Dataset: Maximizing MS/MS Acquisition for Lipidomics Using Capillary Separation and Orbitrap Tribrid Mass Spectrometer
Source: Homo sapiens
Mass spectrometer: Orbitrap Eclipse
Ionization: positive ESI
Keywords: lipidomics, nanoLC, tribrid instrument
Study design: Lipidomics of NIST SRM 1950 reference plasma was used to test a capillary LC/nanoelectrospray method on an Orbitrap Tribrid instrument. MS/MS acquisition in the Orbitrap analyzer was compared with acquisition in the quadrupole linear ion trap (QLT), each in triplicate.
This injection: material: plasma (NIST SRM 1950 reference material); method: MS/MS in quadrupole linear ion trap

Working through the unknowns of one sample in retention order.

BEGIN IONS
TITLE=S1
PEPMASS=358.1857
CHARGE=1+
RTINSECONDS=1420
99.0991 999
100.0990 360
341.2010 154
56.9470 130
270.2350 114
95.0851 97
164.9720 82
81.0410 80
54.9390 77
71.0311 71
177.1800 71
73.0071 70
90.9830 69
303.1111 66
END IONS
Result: Tentative composition C17H28NO7+. A better scan would help confirm this. Some main peaks are unassigned, so the spectrum may be mixed.

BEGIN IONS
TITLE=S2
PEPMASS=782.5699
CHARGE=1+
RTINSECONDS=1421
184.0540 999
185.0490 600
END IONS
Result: Tentative composition C44H81NO8P+.

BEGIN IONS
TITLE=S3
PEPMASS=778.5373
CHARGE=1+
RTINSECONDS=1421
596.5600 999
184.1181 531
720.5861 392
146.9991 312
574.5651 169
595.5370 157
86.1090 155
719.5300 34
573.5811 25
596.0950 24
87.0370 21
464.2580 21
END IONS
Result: Tentative composition C44H77NO8P+. A better scan would help confirm this.

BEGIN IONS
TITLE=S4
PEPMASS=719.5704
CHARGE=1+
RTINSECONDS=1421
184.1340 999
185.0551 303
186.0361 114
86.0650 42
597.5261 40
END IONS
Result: Tentative composition C39H80N2O7P+. A better scan would help confirm this.

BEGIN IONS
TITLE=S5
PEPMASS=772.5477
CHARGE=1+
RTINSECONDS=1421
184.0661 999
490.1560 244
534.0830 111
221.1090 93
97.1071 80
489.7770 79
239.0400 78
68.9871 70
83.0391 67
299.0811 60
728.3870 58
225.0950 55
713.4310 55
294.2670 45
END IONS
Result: Tentative composition C42H79NO9P+. A better scan would help confirm this.

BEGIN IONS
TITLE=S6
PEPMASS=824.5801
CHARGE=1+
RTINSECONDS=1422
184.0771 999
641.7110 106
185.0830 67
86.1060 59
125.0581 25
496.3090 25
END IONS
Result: The ion is C46H83NO9P+.

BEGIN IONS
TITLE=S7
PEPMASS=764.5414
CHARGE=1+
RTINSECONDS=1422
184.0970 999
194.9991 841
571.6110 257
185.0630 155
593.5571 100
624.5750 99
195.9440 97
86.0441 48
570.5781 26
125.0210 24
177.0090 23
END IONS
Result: A weak lead: PS 34:0, C40H78NO10P, [M+H]+. A better scan would help confirm this. (p = 0.60).
Peak assignments: 184.0970 C9H14NO3+

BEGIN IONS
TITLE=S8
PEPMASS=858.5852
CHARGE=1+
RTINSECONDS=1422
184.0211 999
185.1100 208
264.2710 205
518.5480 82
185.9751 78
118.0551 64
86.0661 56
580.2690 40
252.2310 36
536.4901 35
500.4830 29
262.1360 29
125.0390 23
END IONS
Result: Tentative composition C46H85NO11P+. Class: Glycerophospholipids. A better scan would help confirm this. (p = 0.78)

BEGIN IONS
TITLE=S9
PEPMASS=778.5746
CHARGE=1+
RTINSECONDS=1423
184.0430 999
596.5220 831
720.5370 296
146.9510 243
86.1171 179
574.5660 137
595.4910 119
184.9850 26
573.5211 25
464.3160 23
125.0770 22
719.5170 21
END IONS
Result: Tentative composition C45H81NO7P+. A better scan would help confirm this.

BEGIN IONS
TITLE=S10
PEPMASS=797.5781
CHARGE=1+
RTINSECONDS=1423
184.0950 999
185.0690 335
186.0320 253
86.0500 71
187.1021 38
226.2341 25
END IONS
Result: Tentative composition C44H82N2O8P+. A better scan would help confirm this.

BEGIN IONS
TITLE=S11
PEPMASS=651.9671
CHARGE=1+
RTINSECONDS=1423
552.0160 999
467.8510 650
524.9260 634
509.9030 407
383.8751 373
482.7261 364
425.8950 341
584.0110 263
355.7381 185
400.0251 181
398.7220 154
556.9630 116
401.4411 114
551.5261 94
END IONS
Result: Likely inorganic or metal-containing ion. (p = 0.65)

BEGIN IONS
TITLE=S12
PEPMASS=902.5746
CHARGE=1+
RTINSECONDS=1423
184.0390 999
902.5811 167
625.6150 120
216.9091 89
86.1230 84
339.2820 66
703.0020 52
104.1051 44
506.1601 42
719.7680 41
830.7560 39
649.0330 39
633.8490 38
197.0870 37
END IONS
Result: Tentative composition C47H85NO13P+. (p = 0.57).
Peak assignments: 902.5811 C47H85NO13P+ (precursor); 625.6150 C43H79NO+•; 184.0390 C11H6NO2+

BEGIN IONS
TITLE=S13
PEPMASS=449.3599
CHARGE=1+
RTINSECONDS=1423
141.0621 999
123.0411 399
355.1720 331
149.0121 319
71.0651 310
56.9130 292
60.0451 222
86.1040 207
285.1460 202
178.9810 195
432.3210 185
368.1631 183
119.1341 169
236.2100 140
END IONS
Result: Tentative composition C26H50NaO4+. This ion alone may not settle the call. Some main peaks are unassigned, so the spectrum may be mixed.

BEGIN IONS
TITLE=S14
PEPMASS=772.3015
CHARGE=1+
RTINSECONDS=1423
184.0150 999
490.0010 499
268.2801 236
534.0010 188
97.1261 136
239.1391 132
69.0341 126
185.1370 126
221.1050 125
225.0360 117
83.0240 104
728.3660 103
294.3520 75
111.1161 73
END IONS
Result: No confident match or formula.

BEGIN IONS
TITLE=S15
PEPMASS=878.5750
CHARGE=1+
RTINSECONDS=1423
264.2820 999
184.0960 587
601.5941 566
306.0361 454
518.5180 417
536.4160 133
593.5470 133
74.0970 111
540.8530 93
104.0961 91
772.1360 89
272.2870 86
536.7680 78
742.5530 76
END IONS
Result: Tentative composition C45H85NO13P+. A better scan would help confirm this.
